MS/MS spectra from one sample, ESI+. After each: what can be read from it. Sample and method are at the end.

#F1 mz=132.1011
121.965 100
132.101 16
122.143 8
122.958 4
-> The ion is C6H14NO2+. A better scan would help confirm this. Much of the strong signal is not assigned to this ion. RT 530 s.

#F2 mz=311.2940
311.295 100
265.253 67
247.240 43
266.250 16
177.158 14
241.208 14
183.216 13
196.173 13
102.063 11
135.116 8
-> A weak lead: FA 18:1 ethyl ester, C20H38O2, [M+H]+. (p = 0.65). RT 531 s.
Peak assignments: m/z 135.116 C10H15+; m/z 247.240 C18H31+ (loss of C2H8O2); m/z 265.253 C18H33O+ (loss of C2H6O); m/z 311.295 C20H39O2+ (precursor)

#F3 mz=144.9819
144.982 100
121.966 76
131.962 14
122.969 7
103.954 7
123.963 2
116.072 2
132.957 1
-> Best ion formula, uncertain: C5H2N2NaS+. A better scan would help confirm this. RT 535 s.

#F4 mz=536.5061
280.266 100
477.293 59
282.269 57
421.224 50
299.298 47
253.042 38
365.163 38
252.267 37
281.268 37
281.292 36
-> Best ion formula, uncertain: C34H66NO3+. A better scan would help confirm this. Much of the strong signal is not assigned to this ion. RT 536 s.

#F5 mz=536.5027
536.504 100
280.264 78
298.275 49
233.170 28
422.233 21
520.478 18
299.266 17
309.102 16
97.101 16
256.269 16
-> Best ion formula, uncertain: C34H66NO3+. RT 537 s.

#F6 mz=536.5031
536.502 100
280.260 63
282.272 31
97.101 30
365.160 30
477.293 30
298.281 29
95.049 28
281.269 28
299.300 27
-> Best ion formula, uncertain: C34H66NO3+. Much of the strong signal is not assigned to this ion. RT 538 s.

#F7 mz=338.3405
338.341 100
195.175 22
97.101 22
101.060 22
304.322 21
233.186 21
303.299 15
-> Best ion formula, uncertain: C22H44NO+. RT 540 s.

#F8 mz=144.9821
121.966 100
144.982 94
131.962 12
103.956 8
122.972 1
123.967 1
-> Likely inorganic or metal-containing ion. (p = 0.80). RT 541 s.

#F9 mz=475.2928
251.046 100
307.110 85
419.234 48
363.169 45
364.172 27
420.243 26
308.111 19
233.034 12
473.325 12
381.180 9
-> Tentatively bis(2,4-ditert-butylphenyl) hydrogen phosphate, CC(C)(C)c1ccc(OP(=O)(O)Oc2ccc(C(C)(C)C)cc2C(C)(C)C)c(C(C)(C)C)c1 (C28H43O4P, [M+H]+). Class: Organic phosphoric acids and derivatives. (p = 0.55). RT 543 s.
Peak assignments: m/z 233.034 C12H10O3P+; m/z 251.046 C12H12O4P+; m/z 307.110 C16H20O4P+; m/z 363.169 C20H28O4P+; m/z 419.234 C24H36O4P+ (loss of C4H8)
Ranked candidates for C28H43O4P [M+H]+: 55% bis(2,4-ditert-butylphenyl) hydrogen phosphate, CC(C)(C)c1ccc(OP(=O)(O)Oc2ccc(C(C)(C)C)cc2C(C)(C)C)c(C(C)(C)C)c1; 45% not listed

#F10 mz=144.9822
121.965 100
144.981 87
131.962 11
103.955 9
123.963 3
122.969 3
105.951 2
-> Best ion formula, uncertain: C5H2N2NaS+. A better scan would help confirm this. Much of the strong signal is not assigned to this ion. RT 546 s.

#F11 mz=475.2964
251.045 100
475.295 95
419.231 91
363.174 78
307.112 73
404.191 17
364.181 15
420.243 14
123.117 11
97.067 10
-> Tentatively bis(2,4-ditert-butylphenyl) hydrogen phosphate, CC(C)(C)c1ccc(OP(=O)(O)Oc2ccc(C(C)(C)C)cc2C(C)(C)C)c(C(C)(C)C)c1 (C28H43O4P, [M+H]+). A better scan would help confirm this. (p = 0.53). RT 546 s.
Peak assignments: m/z 123.117 C9H15+; m/z 251.045 C12H12O4P+; m/z 419.231 C24H36O4P+ (loss of C4H8); m/z 475.295 C28H44O4P+ (precursor)
Ranked candidates for C28H43O4P [M+H]+: 53% bis(2,4-ditert-butylphenyl) hydrogen phosphate, CC(C)(C)c1ccc(OP(=O)(O)Oc2ccc(C(C)(C)C)cc2C(C)(C)C)c(C(C)(C)C)c1; 3% bis(3,5-ditert-butylphenyl) hydrogen phosphate, CC(C)(C)c1cc(OP(=O)(O)Oc2cc(C(C)(C)C)cc(C(C)(C)C)c2)cc(C(C)(C)C)c1; 44% not listed

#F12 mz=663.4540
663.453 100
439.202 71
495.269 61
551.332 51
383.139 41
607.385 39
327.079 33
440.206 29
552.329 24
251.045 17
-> Likely Tris(2,4-di-tert-butylphenyl)phosphate, CC(C)(C)c1ccc(OP(=O)(Oc2ccc(C(C)(C)C)cc2C(C)(C)C)Oc2ccc(C(C)(C)C)cc2C(C)(C)C)c(C(C)(C)C)c1 (C42H63O4P, [M+H]+). RT 546 s.

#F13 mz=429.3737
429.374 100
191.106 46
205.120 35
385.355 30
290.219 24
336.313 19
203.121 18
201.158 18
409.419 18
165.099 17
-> Best ion formula, uncertain: C29H49O2+. A better scan would help confirm this. RT 550 s.

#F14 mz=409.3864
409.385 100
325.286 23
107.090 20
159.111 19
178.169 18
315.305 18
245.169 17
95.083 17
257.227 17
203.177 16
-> No confident formula. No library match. RT 550 s.

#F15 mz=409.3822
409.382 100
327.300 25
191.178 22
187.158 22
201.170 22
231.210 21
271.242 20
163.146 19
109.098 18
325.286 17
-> Best ion formula, uncertain: C30H49+. A better scan would help confirm this. RT 551 s.

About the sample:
Sample origin: Homo sapiens
Mass spectrometer: maXis
Preparation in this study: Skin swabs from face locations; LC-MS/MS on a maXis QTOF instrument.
Material: facial skin swab
Treatment: Colgate facial cleanser
Time: day 14, 4 hours after use
Study: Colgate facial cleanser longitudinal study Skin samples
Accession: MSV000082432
